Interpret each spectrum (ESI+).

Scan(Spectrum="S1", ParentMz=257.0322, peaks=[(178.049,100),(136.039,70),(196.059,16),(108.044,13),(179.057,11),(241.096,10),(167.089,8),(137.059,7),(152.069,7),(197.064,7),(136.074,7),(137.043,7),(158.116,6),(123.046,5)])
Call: Tentative formulas, best first: C9H10N2O5P+, score 0.62; C10H10ClN2O4+, score 0.15. The first would be C9H9N2O5P as [M+H]+. Assuming C9H10N2O5P+: assigned ions: 152.069 C8H10NO2+, 137.059 C8H9O2+, 136.039 C7H6NO2+, 108.044 C6H6NO+. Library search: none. Retention time: 1.8 min.

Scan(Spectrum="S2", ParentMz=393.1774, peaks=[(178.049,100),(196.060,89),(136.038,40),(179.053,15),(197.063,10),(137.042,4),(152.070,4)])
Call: Tentative formulas, best first: C18H25N4O6+, score 0.09. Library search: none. Retention time: 1.9 min.

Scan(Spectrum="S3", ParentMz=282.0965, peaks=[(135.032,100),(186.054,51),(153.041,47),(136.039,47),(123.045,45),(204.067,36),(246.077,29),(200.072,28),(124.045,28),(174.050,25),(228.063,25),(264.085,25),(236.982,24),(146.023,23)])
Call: Best ion formula, uncertain: C13H16NO6+. Retention time: 1.9 min.

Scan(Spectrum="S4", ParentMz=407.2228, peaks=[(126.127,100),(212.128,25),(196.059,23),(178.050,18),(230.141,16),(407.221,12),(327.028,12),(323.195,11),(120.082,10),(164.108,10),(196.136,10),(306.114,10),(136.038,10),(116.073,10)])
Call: Low-mass fragments fit 164.108 C10H14NO+, 126.127 C8H16N+. No formula scored well. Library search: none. Retention time: 2.0 min.

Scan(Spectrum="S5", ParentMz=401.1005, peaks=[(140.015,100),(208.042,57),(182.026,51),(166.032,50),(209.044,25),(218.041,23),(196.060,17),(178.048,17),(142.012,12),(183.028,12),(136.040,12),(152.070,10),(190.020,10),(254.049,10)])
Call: Likely formula C16H20N2O8S ([M+H]+, ion C16H21N2O8S+). Class: Carboxylic acids and derivatives. Retention time: 2.0 min.
Peaks: 140.015 C6H6NOS+ | 142.012 C5H4NO4+ | 152.070 C8H10NO2+ | 166.032 C8H8NOS+ | 178.048 C9H8NO3+ | 182.026 C8H8NO2S+ | 190.020 C9H6N2OS+• | 196.060 C9H10NO4+ | 208.042 C10H10NO2S+ | 218.041 C8H10O7+• | 254.049 C11H12NO4S+

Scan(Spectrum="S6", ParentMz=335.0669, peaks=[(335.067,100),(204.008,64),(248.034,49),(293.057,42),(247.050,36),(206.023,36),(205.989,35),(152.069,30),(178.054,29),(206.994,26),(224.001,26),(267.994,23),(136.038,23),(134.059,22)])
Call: Best ion formula, uncertain: C13H16N2NaO5S+. Retention time: 2.0 min.
Ranked candidates for C13H16N2O5S [M+Na]+: Acetaminophen mercapturate, CC(=O)Nc1ccc(O)c(SCC(NC(C)=O)C(=O)O)c1, p=43% | something else, p=57%
Peaks: 134.059 C8H8NO+ | 152.069 C8H10NO2+ | 204.008 C8H7NNaO2S+ | 224.001 C9H6NO4S+ | 247.050 C10H12N2NaO2S+ (loss of C3H4O3) | 248.034 C10H11NNaO3S+ (loss of C3H5NO2) | 293.057 C11H14N2NaO4S+ (loss of C2H2O) | 335.067 C13H16N2NaO5S+ (precursor)

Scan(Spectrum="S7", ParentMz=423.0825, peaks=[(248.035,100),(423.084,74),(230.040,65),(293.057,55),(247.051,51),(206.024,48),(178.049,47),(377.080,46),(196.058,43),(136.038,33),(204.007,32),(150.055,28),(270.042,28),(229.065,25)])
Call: Likely formula C16H20N2O8S ([M+Na]+, ion C16H20N2NaO8S+). Class: Carboxylic acids and derivatives. Another ion of the same compound would help confirm this. Retention time: 2.0 min.
Peaks: 136.038 C7H6NO2+ | 150.055 C8H8NO2+ | 178.049 C9H8NO3+ | 196.058 C7H11NNaO4+ | 206.024 C8H9NNaO2S+ | 247.051 C10H12N2NaO2S+ | 270.042 C11H12NO5S+ | 423.084 C16H20N2NaO8S+ (precursor)

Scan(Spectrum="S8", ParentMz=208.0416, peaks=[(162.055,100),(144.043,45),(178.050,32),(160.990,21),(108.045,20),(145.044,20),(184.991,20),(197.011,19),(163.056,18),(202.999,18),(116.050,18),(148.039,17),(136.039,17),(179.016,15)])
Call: Low-mass fragments fit 116.050 C8H6N+. No formula scored well. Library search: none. Retention time: 2.0 min.

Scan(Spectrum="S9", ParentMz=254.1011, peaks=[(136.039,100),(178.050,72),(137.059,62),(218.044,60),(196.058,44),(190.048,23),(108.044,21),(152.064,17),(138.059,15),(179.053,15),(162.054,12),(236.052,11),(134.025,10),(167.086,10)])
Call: Neutral losses: C6H10O4 to 108.044. Tentative formulas, best first: C12H16NO5+, score 0.24. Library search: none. Retention time: 2.1 min.

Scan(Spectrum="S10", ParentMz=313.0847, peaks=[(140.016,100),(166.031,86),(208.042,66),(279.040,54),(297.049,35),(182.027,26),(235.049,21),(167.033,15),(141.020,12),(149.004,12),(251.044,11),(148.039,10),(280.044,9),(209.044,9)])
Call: [M+H]+ of C13H16N2O5S, probably Acetaminophen mercapturate, CC(=O)Nc1ccc(O)c(SCC(NC(C)=O)C(=O)O)c1. Class: Carboxylic acids and derivatives. Retention time: 2.1 min.
Ranked candidates for C13H16N2O5S [M+H]+: Acetaminophen mercapturate, CC(=O)Nc1ccc(O)c(SCC(NC(C)=O)C(=O)O)c1, p=75% | something else, p=25%
Peaks: 140.016 C6H6NOS+ | 148.039 C8H6NO2+ | 166.031 C8H8NOS+ | 182.027 C8H8NO2S+ (*Sc1cc(NC(C)=O)ccc1O) | 208.042 C10H10NO2S+

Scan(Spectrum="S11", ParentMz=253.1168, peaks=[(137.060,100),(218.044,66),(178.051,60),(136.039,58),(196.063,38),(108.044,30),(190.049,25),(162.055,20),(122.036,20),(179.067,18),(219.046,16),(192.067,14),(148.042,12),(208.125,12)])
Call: Likely formula C12H16N2O4 ([M+H]+, ion C12H17N2O4+). This scan alone may not settle the call. Retention time: 2.1 min.
Peaks: 108.044 C6H6NO+ | 122.036 C7H6O2+• | 136.039 C7H6NO2+ | 137.060 C8H9O2+ | 162.055 C9H8NO2+ (loss of C3H9NO2) | 190.049 C10H8NO3+ (loss of C2H9NO)

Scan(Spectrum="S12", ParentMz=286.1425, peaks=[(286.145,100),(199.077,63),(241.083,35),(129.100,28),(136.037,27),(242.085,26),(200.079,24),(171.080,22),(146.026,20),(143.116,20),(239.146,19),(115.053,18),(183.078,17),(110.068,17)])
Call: Ion formula C17H20NO3+; adduct and structure open. This scan alone may not settle the call. Much of the strong signal is not assigned to this ion. Retention time: 2.2 min.

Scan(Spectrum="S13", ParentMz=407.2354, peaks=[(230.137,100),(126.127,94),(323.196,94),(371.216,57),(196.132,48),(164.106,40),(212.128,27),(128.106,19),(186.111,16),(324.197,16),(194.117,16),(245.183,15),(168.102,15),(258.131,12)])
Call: Neutral losses: 2 H2O to 371.216, C6H10O5 to 245.183. Low-mass fragments fit 168.102 C9H14NO2+, 126.127 C8H16N+. No formula scored well. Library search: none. Retention time: 2.3 min.

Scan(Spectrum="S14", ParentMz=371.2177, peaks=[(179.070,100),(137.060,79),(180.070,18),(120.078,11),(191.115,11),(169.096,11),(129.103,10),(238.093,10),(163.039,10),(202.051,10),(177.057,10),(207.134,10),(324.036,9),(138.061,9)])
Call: Low-mass fragments fit 137.060 C8H9O2+. No formula scored well. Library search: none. Retention time: 2.4 min.

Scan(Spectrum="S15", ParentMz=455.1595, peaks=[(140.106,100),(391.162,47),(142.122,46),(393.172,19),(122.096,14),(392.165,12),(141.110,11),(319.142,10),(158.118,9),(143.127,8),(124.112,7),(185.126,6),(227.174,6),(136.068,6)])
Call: Low-mass fragments fit 158.118 C8H16NO2+, 124.112 C8H14N+, 122.096 C8H12N+. No formula scored well. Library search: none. Retention time: 2.5 min.

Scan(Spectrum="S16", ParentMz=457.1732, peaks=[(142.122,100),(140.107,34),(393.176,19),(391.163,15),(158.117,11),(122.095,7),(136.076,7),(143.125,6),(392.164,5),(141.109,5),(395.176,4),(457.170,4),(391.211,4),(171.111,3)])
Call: Low-mass fragments fit 140.107 C8H14NO+, 122.095 C8H12N+. No formula scored well. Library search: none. Retention time: 2.5 min.

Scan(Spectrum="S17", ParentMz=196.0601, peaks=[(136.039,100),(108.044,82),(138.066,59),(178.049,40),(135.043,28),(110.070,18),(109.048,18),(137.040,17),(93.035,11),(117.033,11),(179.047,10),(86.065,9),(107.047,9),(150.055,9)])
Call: Likely formula C9H9NO4 ([M+H]+, ion C9H10NO4+). Retention time: 2.5 min.
Ranked candidates for C9H9NO4 [M+H]+: N-Acetyl Mesalazine, CC(=O)Nc1ccc(O)c(C(=O)O)c1, p=26% | 4-acetamidosalicylic acid, CC(=O)Nc1ccc(C(=O)O)c(O)c1, p=4% | something else, p=70%
Peaks: 108.044 C6H6NO+ (loss of C3H4O3) | 117.033 C8H5O+ (loss of CH5NO3) | 135.043 C8H7O2+ (loss of CH3NO2) | 136.039 C7H6NO2+ (loss of C2H4O2) | 150.055 C8H8NO2+ (loss of CH2O2) | 178.049 C9H8NO3+ (loss of H2O)

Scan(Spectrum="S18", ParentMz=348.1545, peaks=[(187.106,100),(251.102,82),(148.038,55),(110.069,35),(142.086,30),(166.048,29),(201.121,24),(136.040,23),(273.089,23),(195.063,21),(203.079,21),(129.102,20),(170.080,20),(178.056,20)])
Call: Low-mass fragments fit 129.102 C6H13N2O+. No formula scored well. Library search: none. Retention time: 2.5 min.

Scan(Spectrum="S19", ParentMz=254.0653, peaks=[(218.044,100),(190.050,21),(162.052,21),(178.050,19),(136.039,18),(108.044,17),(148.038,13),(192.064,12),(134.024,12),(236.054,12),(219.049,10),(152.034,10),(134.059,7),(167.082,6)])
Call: Tentatively 5-(3-carboxypropanoylamino)-2-hydroxybenzoic acid, O=C(O)CCC(=O)Nc1ccc(O)c(C(=O)O)c1 (C11H11NO6, [M+H]+). Class: Benzene and substituted derivatives. Retention time: 2.6 min.
Ranked candidates for C11H11NO6 [M+H]+: 5-(3-carboxypropanoylamino)-2-hydroxybenzoic acid, O=C(O)CCC(=O)Nc1ccc(O)c(C(=O)O)c1, p=64% | something else, p=36%
Peaks: 108.044 C6H6NO+ | 134.024 C7H4NO2+ | 134.059 C8H8NO+ | 136.039 C7H6NO2+ | 148.038 C8H6NO2+ | 152.034 C7H6NO3+ | 178.050 C9H8NO3+ (loss of C2H4O3) | 190.050 C10H8NO3+ (loss of CH2O2 + H2O) | 218.044 C11H8NO4+ (loss of 2 H2O) | 236.054 C11H10NO5+ (loss of H2O)

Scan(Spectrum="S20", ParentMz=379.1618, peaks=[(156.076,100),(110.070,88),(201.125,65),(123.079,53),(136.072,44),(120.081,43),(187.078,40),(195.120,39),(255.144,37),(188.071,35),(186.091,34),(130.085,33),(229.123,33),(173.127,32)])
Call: Low-mass fragments fit 156.076 C6H10N3O2+, 120.081 C8H10N+, 110.070 C5H8N3+. No formula scored well. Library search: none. Retention time: 2.8 min.

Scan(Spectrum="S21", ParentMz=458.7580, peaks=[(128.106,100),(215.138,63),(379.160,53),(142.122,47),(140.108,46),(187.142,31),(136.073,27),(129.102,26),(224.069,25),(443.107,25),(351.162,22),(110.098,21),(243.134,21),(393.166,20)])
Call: Low-mass fragments fit 142.122 C8H16NO+. No formula scored well. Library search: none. Retention time: 2.8 min.

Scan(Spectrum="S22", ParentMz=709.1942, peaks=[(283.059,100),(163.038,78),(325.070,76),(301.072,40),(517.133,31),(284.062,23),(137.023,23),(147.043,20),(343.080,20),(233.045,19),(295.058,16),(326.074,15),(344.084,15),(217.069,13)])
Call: Likely formula C32H36O18 ([M+H]+, ion C32H37O18+). Retention time: 2.9 min.
Peaks: 137.023 C7H5O3+ | 147.043 C9H7O2+ | 163.038 C9H7O3+ | 217.069 C9H13O6+ | 283.059 C16H11O5+ | 295.058 C17H11O5+ | 301.072 C16H13O6+ | 325.070 C18H13O6+ | 343.080 C18H15O7+ | 517.133 C25H25O12+

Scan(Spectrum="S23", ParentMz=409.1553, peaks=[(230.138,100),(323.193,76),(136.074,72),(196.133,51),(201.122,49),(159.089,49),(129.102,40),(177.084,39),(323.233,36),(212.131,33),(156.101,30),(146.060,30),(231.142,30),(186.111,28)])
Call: Low-mass fragments fit 129.102 C6H13N2O+. No formula scored well. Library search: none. Retention time: 2.9 min.

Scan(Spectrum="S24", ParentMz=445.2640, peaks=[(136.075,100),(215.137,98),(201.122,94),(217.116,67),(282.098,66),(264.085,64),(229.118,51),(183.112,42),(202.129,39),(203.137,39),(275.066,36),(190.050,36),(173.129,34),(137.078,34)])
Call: Low-mass fragments fit 136.075 C8H10NO+. No formula scored well. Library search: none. Retention time: 2.9 min.

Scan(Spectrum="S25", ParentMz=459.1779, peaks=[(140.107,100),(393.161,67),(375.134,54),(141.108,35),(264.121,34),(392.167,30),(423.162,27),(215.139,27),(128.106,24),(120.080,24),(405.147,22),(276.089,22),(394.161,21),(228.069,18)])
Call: Neutral losses: 3 H2O to 405.147. Low-mass fragments fit 120.080 C8H10N+. No formula scored well. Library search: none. Retention time: 2.9 min.

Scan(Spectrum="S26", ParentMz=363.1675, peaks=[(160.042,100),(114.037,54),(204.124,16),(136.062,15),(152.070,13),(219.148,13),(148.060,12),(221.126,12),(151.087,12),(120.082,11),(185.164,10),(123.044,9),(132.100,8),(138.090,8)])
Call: Low-mass fragments fit 123.044 C7H7O2+. No formula scored well. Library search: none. Retention time: 3.0 min.

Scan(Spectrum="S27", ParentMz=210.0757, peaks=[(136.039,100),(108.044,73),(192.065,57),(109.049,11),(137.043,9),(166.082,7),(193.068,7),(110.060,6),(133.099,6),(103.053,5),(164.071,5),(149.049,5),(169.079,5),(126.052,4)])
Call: [M+H]+ of C10H11NO4, probably 2-hydroxy-5-(propanoylamino)benzoic acid, CCC(=O)Nc1ccc(O)c(C(=O)O)c1. Class: Benzene and substituted derivatives. Retention time: 3.0 min.
Ranked candidates for C10H11NO4 [M+H]+: 2-hydroxy-5-(propanoylamino)benzoic acid, CCC(=O)Nc1ccc(O)c(C(=O)O)c1, p=77% | something else, p=23%
Peaks: 103.053 C8H7+ | 108.044 C6H6NO+ | 110.060 C6H8NO+ | 136.039 C7H6NO2+ (loss of C3H6O2) | 164.071 C9H10NO2+ (loss of CH2O2) | 192.065 C10H10NO3+ (loss of H2O)

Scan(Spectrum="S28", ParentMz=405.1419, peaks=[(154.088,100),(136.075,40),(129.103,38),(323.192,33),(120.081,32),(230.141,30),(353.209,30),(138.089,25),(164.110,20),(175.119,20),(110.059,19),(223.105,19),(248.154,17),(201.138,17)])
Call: Low-mass fragments fit 120.081 C8H10N+. No formula scored well. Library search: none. Retention time: 3.0 min.

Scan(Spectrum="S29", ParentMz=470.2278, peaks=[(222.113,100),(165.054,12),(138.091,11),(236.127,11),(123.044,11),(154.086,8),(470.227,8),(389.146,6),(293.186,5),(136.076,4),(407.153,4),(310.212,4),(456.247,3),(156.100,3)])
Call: Low-mass fragments fit 154.086 C8H12NO2+. Tentative formulas, best first: C25H32N3O6+, score 0.17. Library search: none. Retention time: 3.1 min.

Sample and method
Organisms in the study include: Homo sapiens, Rattus norvegicus
MS platform: maXis
Preparation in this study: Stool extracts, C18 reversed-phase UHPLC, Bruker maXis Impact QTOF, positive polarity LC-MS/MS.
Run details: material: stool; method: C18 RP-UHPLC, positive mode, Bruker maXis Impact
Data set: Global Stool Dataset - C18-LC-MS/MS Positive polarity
Tags: Stool
